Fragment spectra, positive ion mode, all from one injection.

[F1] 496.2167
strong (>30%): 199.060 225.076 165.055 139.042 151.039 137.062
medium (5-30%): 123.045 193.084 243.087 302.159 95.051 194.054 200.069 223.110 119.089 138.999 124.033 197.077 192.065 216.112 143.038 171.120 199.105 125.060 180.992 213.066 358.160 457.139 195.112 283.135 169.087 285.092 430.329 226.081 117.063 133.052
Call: Low-mass fragments fit 125.060 C7H9O2+, 123.045 C7H7O2+. Observed at 5.8 min.

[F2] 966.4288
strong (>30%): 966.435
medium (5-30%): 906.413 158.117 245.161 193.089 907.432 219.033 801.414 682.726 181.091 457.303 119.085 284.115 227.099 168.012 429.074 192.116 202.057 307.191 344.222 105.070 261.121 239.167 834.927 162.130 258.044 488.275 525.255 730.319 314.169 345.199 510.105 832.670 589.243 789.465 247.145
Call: Neutral losses: C2H4O2 to 906.413. Low-mass fragments fit 119.085 C9H11+, 105.070 C8H9+. Observed at 6.0 min.

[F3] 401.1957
strong (>30%): 193.086 [C11H13O3+]
medium (5-30%): 165.092 133.067 208.109 150.071 134.071 177.051 194.089 122.070 159.996 127.036 311.955 311.196 223.100 153.130 161.070 193.198 136.085 151.062 150.041 165.050 175.072 203.150 195.101 [C11H15O3+] 318.211 133.101 [C10H13+] 196.156 163.073 341.208 118.043 118.030 192.059 394.980 245.938 365.180
weak (<5%): 313.183
Call: Composition C23H29O6+; not identified further. Observed at 6.1 min.
Chance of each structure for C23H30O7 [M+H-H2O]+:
30% C=CCc1cc(OC)c(OC(C)C(O)c2cc(OC)c(OC)c(OC)c2)c(OC)c1
17% CC=Cc1cc(OC)c(OC(C)C(O)c2cc(OC)c(OC)c(OC)c2)c(OC)c1
53% other

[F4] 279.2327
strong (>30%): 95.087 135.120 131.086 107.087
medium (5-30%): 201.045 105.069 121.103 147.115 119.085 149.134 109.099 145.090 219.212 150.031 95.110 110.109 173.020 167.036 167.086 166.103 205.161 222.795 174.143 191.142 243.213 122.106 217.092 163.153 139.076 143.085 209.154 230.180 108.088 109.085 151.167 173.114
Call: Tentative composition C18H31O2+. Much of the strong signal is not assigned to this ion. Observed at 6.1 min.

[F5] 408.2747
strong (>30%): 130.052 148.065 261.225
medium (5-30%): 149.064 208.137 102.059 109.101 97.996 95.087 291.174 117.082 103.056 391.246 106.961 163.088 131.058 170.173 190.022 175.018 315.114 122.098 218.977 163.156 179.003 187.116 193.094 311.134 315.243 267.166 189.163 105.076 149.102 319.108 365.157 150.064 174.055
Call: Ion C23H38NO5+, likely [M+H]+ of C23H37NO5; structure open. Much of the strong signal is not assigned to this ion. Observed at 6.1 min.

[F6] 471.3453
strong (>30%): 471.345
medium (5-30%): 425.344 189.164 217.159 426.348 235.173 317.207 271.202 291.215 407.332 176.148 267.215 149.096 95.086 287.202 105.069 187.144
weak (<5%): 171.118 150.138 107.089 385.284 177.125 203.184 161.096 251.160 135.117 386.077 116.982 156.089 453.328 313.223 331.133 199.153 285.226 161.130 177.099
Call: Composition C30H47O4+; not identified further. Observed at 6.2 min.

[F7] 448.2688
strong (>30%): 209.117 [C12H17O3+]
medium (5-30%): 194.094 [C14H12N+] 181.086 [C10H13O3+] 178.099 210.123 168.082 177.091 [C11H13O2+] 162.070
weak (<5%): 179.107 [C11H15O2+] 149.070
Call: Tentative composition C25H38NO6+. Observed at 6.2 min.

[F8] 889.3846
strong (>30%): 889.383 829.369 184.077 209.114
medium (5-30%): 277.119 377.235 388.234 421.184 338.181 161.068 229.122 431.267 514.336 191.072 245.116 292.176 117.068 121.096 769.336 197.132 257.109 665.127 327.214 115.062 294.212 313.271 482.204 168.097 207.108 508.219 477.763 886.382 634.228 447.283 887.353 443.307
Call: Low-mass fragments fit 121.096 C4H13N2O2+. Observed at 6.4 min.

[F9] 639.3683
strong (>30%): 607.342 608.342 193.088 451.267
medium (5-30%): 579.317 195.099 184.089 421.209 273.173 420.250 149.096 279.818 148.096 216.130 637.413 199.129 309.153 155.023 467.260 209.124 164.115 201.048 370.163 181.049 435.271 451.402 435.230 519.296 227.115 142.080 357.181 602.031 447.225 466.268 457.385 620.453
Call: Neutral losses: CH4O to 607.342. Low-mass fragments fit 148.096 C6H14NO3+. Observed at 6.5 min.

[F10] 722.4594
strong (>30%): 184.074
medium (5-30%): 193.085 [C11H13O3+] 105.076 247.204 [C17H27O+] 185.080 291.246 126.024 209.121 688.490 147.121 194.083 187.073 161.146 161.121 511.220 321.184 105.031 308.091 [C18H14NO4+] 390.181 [C21H29NO4P+]
weak (<5%): 147.085 229.128 249.132 [C11H21O6+] 451.237 121.098 195.121 325.138 [C13H26O7P+] 622.036 119.087 679.321 198.089 [C6H17NO4P+] 481.325 [C24H50O7P+] 646.279 376.001 666.430 [C33H65NO10P+] 178.116 551.493
Call: Tentative composition C36H69NO11P+. Observed at 6.6 min.

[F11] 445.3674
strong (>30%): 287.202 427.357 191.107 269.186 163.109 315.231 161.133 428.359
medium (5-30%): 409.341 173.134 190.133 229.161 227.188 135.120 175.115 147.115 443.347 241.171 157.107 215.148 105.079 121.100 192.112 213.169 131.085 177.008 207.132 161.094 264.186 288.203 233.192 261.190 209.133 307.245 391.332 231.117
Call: Tentative composition C29H49O3+. Much of the strong signal is not assigned to this ion. Observed at 6.6 min.

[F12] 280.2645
strong (>30%): 95.087 [C7H11+]
medium (5-30%): 119.088 149.131 [C11H17+] 114.091 [C6H12NO+] 109.104 134.095 [C9H12N+] 263.233 201.046 187.041 105.069 [C8H9+] 125.096 [C8H13O+] 137.135 140.110 107.086 [C8H11+] 246.223 162.134 245.220 238.253 [C16H32N+] 151.107 175.144 191.179 [C14H23+] 126.138 112.076 [C6H10NO+] 190.174 240.109 121.108 143.140 276.066 265.106 133.102 [C10H13+] 165.126 [C11H17O+] 117.076 123.117 [C9H15+] 248.152
weak (<5%): 138.131
Call: Tentative composition C18H34NO+. Observed at 6.9 min.

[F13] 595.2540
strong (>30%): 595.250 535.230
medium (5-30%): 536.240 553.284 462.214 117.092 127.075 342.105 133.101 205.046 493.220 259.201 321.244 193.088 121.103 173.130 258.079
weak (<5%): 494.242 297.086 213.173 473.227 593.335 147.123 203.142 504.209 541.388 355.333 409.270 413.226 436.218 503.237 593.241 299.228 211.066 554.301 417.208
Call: Neutral losses: C2H4O2 to 535.230. Low-mass fragments fit 147.123 C5H15N4O+, 133.101 C10H13+, 117.092 C6H13O2+. Observed at 7.0 min.

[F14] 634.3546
strong (>30%): 634.351 [C30H48N7O8+ precursor] 260.165 [C16H22NO2+]
medium (5-30%): 575.340 216.077 [C11H10N3O2+] 514.311 233.147 193.090 402.200 209.124 [C6H17N4O4+] 574.328 333.162 554.195 517.280 167.074 462.287 133.098 [C5H13N2O2+] 247.162 231.108 [C8H15N4O4+] 131.086 [C10H11+] 218.166 [C13H20N3+] 391.247 403.307 155.107 [C9H15O2+] 306.178 [C11H24N5O5+] 342.168 337.097 [C22H13N2O2+] 492.272 191.059 [C13H7N2+] 277.136 135.115 [C10H15+] 404.193 [C19H26N5O5+] 478.420 427.286 487.390 371.163 328.125 [C12H18N5O6+]
Call: Tentative composition C30H48N7O8+. The call may need more than this one scan. Observed at 7.0 min.

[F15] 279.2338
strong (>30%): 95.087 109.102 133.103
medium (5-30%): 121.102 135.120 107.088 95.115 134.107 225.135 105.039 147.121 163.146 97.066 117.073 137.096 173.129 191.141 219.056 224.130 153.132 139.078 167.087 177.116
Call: Low-mass fragments fit 121.102 C9H13+, 109.102 C8H13+. Observed at 7.1 min.

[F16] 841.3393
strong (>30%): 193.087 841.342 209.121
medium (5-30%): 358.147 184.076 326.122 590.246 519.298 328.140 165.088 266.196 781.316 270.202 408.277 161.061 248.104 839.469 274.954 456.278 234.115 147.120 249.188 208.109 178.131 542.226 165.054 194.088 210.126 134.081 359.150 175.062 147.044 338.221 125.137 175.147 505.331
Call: Neutral losses: C2H4O2 to 781.316. Low-mass fragments fit 134.081 C5H12NO3+. Observed at 7.2 min.

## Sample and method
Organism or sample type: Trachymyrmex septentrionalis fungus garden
MS platform: maXis
Study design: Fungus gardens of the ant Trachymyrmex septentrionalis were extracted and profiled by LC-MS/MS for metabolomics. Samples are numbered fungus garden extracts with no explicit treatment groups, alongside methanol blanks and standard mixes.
Sample: extract: DCM:MeOH 2:1; method: C18 UHPLC, maXis Q-TOF ESI; material: fungus garden
Data set: 20180213 NSF FGA metadata MassIVE
Keywords: Fungus-growing Ants, Trachymyrmex septentrionalis
